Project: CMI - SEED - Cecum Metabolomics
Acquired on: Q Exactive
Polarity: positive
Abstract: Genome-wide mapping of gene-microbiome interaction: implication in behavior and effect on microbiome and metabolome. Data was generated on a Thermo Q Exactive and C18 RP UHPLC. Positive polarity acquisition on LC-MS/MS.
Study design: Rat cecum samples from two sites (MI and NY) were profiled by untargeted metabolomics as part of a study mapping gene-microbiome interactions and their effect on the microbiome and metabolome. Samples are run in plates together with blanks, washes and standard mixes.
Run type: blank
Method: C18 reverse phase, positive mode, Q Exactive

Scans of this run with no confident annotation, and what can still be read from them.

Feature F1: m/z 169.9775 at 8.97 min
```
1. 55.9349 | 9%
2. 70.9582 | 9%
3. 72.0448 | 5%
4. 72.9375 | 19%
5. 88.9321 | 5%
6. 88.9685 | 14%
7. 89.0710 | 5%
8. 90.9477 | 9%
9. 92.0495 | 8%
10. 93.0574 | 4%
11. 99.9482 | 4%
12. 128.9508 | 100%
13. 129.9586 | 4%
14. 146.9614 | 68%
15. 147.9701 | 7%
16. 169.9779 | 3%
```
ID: Reads as inorganic or metal-containing ion.

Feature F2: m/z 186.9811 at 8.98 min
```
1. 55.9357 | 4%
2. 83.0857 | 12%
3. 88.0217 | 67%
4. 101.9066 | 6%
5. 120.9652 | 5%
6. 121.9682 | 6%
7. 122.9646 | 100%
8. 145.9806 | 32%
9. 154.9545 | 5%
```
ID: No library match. Formula: undetermined. Mass differences fit CH2O2 + H2O to 122.9646.

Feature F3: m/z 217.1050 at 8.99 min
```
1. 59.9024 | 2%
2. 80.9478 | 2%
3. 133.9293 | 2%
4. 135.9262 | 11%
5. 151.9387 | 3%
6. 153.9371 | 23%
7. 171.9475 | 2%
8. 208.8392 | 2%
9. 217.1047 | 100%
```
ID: Reads as inorganic or metal-containing ion.

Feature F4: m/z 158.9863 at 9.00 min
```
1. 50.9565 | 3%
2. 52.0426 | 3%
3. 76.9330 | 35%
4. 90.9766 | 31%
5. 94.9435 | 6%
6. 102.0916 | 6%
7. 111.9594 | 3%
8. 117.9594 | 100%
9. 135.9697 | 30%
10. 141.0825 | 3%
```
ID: Reads as inorganic or metal-containing ion.

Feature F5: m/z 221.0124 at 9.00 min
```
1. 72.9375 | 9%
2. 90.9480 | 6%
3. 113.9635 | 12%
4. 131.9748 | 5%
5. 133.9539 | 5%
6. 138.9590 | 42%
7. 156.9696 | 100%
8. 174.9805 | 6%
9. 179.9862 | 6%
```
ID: Reads as inorganic or metal-containing ion.

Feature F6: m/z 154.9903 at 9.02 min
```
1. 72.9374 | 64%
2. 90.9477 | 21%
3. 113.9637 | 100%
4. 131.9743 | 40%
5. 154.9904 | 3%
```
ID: Reads as inorganic or metal-containing ion.

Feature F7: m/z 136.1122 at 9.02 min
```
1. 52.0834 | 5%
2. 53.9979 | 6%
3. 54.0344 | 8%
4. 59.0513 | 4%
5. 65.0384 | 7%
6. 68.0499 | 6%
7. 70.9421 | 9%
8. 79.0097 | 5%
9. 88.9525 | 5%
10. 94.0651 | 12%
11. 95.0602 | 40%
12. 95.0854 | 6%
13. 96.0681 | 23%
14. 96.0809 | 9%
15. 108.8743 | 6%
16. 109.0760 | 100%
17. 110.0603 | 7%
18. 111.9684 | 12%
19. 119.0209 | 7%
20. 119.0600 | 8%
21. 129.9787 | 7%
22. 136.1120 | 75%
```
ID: Tentative composition C9H14N+.

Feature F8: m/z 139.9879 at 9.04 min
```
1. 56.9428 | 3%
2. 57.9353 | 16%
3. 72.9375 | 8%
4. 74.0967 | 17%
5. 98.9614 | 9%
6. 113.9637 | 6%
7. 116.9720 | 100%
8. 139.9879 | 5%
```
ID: Reads as inorganic or metal-containing ion.

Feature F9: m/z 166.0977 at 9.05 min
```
1. 83.0606 | 24% (C4H7N2+)
2. 84.0444 | 6% (C4H6NO+)
3. 84.9458 | 9%
4. 102.9561 | 8%
5. 115.9642 | 19%
6. 116.9720 | 11%
7. 123.0914 | 5% (C7H11N2+)
8. 124.0870 | 100% (C6H10N3+)
9. 125.0710 | 14% (C6H9N2O+)
10. 125.0820 | 39%
11. 125.9651 | 8%
12. 125.9722 | 8%
13. 126.0659 | 6% (C5H8N3O+)
14. 142.9669 | 40%
15. 148.0869 | 21% (C8H10N3+)
16. 149.0706 | 10% (C8H9N2O+)
17. 149.0820 | 7%
18. 150.0660 | 5% (C7H8N3O+)
19. 166.0972 | 64% (C8H12N3O+ precursor)
```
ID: C8H12N3O+; most likely C8H11N3O as [M+H]+. No structure assigned.

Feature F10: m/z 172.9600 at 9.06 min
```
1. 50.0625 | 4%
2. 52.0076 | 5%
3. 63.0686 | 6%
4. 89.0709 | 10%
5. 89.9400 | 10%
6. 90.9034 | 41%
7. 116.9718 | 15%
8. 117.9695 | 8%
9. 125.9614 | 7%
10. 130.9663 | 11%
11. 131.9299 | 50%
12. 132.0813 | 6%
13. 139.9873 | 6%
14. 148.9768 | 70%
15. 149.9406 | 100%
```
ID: Reads as inorganic or metal-containing ion.

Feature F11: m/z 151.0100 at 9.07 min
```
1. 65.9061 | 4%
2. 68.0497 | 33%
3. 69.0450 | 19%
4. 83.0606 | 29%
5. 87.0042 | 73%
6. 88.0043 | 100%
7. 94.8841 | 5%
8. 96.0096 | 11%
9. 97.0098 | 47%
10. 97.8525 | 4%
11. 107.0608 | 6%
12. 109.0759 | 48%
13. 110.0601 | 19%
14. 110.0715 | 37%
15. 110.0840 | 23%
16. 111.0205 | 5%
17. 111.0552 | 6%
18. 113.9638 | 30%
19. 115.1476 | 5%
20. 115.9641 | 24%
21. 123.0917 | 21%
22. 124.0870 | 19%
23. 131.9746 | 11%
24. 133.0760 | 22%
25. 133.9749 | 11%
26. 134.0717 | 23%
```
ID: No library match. Formula: undetermined.

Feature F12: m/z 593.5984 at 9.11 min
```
1. 254.0223 | 5%
2. 297.0809 | 4%
3. 309.3268 | 28% (C20H41N2+)
4. 310.3101 | 100% (C20H40NO+)
5. 311.3148 | 8%
6. 327.3374 | 19% (C20H43N2O+)
7. 438.1807 | 5%
8. 473.7568 | 5%
```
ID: Likely CCCCCCCCCCCCCCCCCC(=O)NCCNC(=O)CCCCCCCCCCCCCCCCC or a close isomer (C38H76N2O2, [M+H]+). Class: Fatty Acyls.
Chance of each structure for C38H76N2O2 [M+H]+: CCCCCCCCCCCCCCCCCC(=O)NCCNC(=O)CCCCCCCCCCCCCCCCC (0.75); none of these (0.25)

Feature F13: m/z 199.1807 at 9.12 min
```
1. 74.0625 | 3%
2. 74.0967 | 100% (C4H12N+)
3. 76.9331 | 10%
4. 85.9215 | 4%
5. 100.0756 | 31% (C5H10NO+)
6. 115.9641 | 17%
7. 117.9596 | 67%
8. 135.9700 | 24%
9. 158.1534 | 5% (C9H20NO+)
10. 168.1340 | 6%
11. 199.1809 | 35% (C11H23N2O+ precursor)
```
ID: C11H23N2O+; most likely C11H22N2O as [M+H]+. No structure assigned.
Chance of each structure for C11H22N2O [M+H]+: 3-cyclohexyl-1,1-diethylurea, CCN(CC)C(=O)NC1CCCCC1 (0.49); none of these (0.51)

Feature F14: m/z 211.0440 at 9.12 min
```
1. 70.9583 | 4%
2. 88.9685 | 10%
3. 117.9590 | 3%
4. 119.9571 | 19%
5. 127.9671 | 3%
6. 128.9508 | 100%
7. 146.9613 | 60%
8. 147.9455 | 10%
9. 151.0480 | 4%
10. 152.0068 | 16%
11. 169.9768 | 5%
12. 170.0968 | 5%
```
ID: Reads as inorganic or metal-containing ion.

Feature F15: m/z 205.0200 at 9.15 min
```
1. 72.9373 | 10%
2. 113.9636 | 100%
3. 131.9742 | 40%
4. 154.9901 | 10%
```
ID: Reads as inorganic or metal-containing ion.

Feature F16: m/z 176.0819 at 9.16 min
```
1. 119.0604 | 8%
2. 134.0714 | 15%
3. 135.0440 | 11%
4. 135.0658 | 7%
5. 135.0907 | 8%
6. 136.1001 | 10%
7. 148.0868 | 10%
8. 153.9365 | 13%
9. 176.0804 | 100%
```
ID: Composition C9H10N3O+; not identified further.

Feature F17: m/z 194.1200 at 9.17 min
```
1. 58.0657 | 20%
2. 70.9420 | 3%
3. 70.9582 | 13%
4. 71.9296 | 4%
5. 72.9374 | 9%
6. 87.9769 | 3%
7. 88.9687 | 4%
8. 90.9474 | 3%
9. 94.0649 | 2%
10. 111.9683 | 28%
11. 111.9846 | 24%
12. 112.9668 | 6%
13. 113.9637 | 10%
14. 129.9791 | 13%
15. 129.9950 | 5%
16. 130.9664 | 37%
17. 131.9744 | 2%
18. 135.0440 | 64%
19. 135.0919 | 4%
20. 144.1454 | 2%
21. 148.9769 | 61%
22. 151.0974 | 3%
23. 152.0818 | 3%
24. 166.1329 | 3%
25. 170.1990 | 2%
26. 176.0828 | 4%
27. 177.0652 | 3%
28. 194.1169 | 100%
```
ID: C11H16NO2+; most likely C11H15NO2 as [M+H]+. No structure assigned.

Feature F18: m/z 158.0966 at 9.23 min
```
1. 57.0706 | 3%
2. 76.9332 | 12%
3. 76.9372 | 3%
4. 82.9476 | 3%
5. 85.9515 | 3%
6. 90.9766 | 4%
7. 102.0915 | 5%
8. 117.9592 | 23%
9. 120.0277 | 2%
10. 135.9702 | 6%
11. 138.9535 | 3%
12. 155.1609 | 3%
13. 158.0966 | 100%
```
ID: Reads as inorganic or metal-containing ion.

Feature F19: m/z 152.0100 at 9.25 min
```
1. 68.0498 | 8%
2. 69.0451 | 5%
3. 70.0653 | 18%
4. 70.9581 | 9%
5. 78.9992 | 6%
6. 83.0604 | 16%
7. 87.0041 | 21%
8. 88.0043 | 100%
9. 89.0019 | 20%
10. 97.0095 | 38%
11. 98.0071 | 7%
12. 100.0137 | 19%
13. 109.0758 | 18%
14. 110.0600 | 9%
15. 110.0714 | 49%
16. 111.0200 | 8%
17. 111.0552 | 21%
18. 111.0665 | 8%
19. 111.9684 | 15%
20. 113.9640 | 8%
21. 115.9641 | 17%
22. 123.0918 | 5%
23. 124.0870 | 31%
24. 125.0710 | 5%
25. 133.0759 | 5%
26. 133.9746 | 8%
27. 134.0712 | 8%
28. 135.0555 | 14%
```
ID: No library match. Formula: undetermined.
